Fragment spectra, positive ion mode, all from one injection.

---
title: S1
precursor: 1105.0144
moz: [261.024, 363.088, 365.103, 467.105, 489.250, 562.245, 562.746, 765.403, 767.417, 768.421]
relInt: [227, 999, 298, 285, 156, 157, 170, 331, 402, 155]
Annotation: No confident formula. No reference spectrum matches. RT 3.8 min.

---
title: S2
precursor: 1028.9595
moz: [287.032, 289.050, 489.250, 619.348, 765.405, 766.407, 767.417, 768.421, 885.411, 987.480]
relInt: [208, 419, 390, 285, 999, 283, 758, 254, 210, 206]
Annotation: Ion formula probably C66H126NO6+. Much of the strong signal is not assigned to this ion. RT 4.1 min.

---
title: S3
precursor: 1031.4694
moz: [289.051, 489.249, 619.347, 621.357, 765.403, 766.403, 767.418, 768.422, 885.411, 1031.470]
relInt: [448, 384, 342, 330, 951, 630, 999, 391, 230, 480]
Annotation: Precursor loses C6H10O4 to 885.411. No confident formula. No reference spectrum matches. RT 4.1 min.

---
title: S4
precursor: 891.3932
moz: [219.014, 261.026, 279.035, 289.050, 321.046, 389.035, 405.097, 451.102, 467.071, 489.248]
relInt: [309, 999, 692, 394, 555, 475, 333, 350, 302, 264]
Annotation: No confident formula. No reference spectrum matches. RT 4.5 min.

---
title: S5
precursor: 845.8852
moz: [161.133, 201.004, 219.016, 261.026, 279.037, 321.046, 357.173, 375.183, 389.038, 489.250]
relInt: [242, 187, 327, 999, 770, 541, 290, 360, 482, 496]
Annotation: Small ions: 161.133 C12H17+. No confident formula. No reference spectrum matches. RT 4.4 min.

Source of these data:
Species: Capsicum annuum
Acquired on: maXis
Method: maXis QTOF, C18, positive mode
Material: flower
Project: 3D Nightshade MaXis
Repository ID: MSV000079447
